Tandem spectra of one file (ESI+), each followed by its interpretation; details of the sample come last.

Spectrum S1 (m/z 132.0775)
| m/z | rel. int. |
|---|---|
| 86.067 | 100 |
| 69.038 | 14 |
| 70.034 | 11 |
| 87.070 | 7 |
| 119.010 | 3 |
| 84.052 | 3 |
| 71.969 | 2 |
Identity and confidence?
Composition C4H10N3O2+; not identified further. A better scan would help confirm this. Much of the strong signal is not assigned to this ion. It comes off at 0.3 min.

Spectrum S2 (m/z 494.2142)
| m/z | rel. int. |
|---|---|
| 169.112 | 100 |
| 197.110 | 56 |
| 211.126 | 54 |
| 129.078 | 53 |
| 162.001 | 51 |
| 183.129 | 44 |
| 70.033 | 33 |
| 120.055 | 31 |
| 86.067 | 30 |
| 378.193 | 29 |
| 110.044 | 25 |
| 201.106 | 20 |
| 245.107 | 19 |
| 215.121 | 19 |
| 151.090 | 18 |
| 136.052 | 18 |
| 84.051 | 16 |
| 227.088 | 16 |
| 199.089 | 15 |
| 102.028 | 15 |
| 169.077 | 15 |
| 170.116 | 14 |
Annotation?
Low-mass fragments fit 120.055 C6H6N3+. Formula: undetermined. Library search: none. It comes off at 2.8 min.

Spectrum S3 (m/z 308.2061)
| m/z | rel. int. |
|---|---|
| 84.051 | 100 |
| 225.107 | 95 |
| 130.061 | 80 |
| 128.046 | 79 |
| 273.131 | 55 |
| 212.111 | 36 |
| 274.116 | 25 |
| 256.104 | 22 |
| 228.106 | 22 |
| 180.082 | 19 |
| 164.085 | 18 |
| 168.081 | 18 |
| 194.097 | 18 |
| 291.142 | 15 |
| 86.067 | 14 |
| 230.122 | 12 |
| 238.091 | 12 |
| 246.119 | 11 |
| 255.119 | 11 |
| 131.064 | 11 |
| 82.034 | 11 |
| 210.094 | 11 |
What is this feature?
Formula: undetermined. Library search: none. It comes off at 0.2 min.

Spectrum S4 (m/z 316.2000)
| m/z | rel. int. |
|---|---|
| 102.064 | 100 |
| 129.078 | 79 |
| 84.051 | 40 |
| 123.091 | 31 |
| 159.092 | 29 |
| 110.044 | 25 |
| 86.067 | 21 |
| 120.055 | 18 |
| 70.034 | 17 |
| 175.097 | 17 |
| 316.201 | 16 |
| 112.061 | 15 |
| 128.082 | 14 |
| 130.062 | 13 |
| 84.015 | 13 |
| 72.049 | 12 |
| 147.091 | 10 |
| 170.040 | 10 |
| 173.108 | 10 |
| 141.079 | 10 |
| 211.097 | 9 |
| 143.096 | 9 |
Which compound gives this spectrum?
Low-mass fragments fit 159.092 C10H11N2+, 147.091 C9H11N2+, 123.091 C7H11N2+, 120.055 C6H6N3+. Possible markers: 159.092 (tryptophan immonium). Formula: undetermined. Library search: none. It comes off at 2.4 min.

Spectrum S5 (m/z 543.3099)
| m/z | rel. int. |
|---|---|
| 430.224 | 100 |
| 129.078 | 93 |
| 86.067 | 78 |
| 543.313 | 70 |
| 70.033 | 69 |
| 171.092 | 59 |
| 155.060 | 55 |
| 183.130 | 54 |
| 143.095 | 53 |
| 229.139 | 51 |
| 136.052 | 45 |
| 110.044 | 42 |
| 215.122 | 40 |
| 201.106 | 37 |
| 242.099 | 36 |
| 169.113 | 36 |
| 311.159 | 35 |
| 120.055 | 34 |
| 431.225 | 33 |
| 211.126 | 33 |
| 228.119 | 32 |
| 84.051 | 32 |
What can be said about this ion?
Low-mass fragments fit 171.092 C11H11N2+, 120.055 C6H6N3+. Formula: undetermined. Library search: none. It comes off at 2.7 min.

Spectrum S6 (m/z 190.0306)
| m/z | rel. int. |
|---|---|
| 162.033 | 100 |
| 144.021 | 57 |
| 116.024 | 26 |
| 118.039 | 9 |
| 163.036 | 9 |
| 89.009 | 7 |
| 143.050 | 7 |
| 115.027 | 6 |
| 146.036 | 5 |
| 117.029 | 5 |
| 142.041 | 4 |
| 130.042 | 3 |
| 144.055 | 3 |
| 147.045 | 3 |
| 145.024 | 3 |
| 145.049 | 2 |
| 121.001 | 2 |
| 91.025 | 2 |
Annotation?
Likely calcium adduct ion: CaC6H13NOCl+. It comes off at 1.2 min.

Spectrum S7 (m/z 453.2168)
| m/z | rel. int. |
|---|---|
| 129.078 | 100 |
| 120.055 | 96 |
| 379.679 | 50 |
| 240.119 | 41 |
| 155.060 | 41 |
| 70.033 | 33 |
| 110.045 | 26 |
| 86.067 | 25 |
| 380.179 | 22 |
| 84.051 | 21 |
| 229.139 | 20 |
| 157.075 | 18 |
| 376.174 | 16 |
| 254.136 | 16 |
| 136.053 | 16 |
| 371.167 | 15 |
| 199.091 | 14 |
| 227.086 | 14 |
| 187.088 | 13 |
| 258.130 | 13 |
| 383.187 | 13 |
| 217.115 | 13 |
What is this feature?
Low-mass fragments fit 120.055 C6H6N3+. Formula: undetermined. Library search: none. It comes off at 2.5 min.

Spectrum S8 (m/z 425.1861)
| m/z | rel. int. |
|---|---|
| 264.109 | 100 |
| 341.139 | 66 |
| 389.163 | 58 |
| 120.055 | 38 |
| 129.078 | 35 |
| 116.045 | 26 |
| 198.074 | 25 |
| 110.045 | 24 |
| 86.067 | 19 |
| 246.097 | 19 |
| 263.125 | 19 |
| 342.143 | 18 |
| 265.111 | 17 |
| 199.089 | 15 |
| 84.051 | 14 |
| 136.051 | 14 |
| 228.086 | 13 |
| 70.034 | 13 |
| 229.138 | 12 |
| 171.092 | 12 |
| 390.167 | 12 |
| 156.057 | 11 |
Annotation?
Neutral losses: 2 H2O to 389.163. Low-mass fragments fit 171.092 C11H11N2+, 120.055 C6H6N3+. Formula: undetermined. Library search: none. It comes off at 2.5 min.

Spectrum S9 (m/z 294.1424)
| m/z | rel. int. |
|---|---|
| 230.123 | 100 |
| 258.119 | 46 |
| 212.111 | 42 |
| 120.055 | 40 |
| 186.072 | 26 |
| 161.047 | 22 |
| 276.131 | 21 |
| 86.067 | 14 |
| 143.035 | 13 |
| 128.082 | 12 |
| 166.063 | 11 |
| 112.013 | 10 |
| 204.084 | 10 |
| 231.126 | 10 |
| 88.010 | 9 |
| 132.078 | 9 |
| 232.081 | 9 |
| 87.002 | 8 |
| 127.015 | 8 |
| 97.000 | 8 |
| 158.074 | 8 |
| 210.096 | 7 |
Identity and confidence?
Neutral losses: H2O to 276.131. Formula: undetermined. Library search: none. It comes off at 0.5 min.

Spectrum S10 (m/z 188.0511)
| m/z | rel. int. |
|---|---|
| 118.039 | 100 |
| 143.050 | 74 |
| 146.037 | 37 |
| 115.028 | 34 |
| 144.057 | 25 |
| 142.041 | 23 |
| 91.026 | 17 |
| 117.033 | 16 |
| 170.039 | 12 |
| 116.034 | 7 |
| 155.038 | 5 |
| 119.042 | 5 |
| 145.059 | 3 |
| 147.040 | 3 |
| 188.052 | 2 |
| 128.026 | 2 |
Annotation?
Neutral losses: H2O to 170.039. Formula: undetermined. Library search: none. It comes off at 0.8 min.

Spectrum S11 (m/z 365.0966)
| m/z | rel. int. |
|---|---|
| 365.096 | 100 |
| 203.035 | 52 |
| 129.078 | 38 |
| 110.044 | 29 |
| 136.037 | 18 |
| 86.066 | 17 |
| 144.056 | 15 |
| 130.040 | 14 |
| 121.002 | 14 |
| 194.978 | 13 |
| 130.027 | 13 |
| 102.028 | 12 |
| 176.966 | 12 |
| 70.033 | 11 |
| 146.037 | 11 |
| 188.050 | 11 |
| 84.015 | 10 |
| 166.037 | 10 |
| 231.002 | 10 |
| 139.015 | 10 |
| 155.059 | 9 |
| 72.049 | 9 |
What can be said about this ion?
Low-mass fragments fit 144.056 C8H6N3+, 130.040 C7H4N3+. Formula: undetermined. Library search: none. It comes off at 1.3 min.

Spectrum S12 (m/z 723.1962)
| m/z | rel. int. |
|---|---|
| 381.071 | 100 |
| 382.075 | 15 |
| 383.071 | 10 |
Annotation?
Ranked ion formulas (unconfirmed): C36H35O16+ 0.20. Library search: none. It comes off at 0.3 min.

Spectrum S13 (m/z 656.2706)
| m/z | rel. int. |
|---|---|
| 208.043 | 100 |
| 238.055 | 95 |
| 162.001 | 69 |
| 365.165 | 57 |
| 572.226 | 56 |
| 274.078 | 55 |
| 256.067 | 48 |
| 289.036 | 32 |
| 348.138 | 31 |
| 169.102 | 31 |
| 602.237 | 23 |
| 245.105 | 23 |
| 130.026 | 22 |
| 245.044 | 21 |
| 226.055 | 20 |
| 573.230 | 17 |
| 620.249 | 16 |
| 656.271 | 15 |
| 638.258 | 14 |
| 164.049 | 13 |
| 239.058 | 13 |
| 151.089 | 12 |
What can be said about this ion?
Neutral losses: H2O to 638.258, 2 H2O to 620.249, 3 H2O to 602.237. Low-mass fragments fit 169.102 C13H13+. Ranked ion formulas (unconfirmed): C32H43NNaO12+ 0.24. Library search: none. It comes off at 2.7 min.

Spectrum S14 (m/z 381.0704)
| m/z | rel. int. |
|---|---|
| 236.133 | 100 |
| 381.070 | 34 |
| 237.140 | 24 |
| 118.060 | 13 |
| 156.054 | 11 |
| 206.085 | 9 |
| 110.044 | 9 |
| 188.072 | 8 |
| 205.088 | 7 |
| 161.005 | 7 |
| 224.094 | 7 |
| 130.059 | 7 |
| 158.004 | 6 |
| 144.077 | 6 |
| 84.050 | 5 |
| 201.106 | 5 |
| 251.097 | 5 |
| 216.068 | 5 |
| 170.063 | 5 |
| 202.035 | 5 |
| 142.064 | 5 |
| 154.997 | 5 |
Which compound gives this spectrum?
Reads as inorganic or metal-containing ion. A better scan would help confirm this. It comes off at 0.3 min.

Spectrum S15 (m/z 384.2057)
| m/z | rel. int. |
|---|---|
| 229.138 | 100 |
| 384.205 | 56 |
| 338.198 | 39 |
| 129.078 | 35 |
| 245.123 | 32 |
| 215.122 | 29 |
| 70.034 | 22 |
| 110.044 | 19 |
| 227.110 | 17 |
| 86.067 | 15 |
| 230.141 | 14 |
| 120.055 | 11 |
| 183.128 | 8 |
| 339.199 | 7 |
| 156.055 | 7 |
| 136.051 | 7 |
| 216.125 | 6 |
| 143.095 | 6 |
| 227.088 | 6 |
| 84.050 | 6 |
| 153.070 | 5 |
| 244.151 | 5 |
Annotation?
Neutral losses: CH2O2 to 338.198. Low-mass fragments fit 156.055 C9H6N3+, 120.055 C6H6N3+. Formula: undetermined. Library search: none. It comes off at 2.7 min.

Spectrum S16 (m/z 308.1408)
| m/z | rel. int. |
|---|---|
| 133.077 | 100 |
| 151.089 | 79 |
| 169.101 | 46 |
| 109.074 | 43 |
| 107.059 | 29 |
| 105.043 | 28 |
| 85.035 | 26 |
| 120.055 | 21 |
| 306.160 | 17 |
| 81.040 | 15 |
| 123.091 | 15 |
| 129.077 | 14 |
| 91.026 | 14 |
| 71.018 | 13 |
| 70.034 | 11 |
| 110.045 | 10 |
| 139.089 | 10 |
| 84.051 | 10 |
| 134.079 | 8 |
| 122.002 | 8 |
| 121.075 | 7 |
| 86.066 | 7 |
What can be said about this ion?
Low-mass fragments fit 169.101 C13H13+, 123.091 C7H11N2+, 120.055 C6H6N3+. Formula: undetermined. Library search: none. It comes off at 2.6 min.

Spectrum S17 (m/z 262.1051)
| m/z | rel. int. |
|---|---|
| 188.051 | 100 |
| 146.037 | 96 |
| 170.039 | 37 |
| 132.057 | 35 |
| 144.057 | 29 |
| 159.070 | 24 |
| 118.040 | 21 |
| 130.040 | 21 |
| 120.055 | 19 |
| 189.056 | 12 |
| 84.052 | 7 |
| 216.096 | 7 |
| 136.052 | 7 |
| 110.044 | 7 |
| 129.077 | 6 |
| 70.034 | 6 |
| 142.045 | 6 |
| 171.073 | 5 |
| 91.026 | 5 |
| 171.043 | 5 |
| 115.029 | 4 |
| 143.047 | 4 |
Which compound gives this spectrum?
Tentative composition C10H12N7O2+. A better scan would help confirm this. It comes off at 1.7 min.

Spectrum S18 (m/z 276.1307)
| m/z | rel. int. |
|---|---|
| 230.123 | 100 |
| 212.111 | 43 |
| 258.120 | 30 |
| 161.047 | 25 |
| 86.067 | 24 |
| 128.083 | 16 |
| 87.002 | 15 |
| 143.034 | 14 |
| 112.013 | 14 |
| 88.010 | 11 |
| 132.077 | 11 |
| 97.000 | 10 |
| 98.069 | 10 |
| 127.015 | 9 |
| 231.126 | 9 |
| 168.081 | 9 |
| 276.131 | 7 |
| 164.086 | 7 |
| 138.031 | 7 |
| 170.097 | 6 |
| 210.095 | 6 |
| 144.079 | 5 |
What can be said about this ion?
Neutral losses: H2O to 258.120. Formula: undetermined. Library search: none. It comes off at 0.4 min.

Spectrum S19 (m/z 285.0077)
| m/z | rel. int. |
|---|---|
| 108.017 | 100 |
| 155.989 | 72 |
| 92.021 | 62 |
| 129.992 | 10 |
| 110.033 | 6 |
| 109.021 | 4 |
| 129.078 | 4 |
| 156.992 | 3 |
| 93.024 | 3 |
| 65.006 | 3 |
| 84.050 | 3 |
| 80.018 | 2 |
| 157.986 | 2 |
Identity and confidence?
Ranked ion formulas (unconfirmed): C11H7ClFN2O4+ 0.23. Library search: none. It comes off at 2.8 min.

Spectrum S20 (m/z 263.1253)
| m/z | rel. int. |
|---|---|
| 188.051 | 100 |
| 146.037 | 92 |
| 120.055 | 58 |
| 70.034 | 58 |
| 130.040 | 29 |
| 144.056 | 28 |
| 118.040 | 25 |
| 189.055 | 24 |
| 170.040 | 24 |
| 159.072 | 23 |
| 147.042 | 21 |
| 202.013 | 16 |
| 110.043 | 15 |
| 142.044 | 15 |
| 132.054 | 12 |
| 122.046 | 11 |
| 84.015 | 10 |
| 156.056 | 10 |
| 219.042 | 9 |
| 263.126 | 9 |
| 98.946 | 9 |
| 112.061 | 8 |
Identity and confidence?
Low-mass fragments fit 120.055 C6H6N3+, 118.040 C6H4N3+. Formula: undetermined. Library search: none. It comes off at 1.4 min.

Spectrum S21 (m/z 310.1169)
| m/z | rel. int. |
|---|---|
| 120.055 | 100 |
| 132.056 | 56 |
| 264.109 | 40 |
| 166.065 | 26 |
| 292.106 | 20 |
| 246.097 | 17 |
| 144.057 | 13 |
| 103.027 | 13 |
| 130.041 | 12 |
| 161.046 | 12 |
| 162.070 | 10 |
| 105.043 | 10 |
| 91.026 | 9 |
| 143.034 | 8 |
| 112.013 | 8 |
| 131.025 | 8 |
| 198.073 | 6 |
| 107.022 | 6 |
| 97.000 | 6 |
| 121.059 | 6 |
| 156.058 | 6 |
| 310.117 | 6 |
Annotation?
Neutral losses: H2O to 292.106. Low-mass fragments fit 120.055 C6H6N3+. Formula: undetermined. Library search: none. It comes off at 0.5 min.

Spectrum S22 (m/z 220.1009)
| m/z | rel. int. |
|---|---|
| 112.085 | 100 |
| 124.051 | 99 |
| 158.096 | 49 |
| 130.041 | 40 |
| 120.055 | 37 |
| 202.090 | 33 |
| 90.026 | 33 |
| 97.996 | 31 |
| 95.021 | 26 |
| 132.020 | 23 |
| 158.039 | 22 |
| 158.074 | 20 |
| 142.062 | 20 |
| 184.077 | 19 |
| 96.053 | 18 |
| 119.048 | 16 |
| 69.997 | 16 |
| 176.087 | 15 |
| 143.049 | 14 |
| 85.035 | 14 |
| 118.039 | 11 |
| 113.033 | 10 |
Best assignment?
Neutral losses: H2O to 202.090. Low-mass fragments fit 158.096 C11H12N+. Formula: undetermined. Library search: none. It comes off at 0.7 min.

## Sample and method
Species named by the depositors: Several mushrooms species
Acquired on: impact HD
Material: mushroom fruiting body tissue
Extract: methanol
Setting: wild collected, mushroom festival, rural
Study: Mount Pisgah Mushrooms 2019 Samples
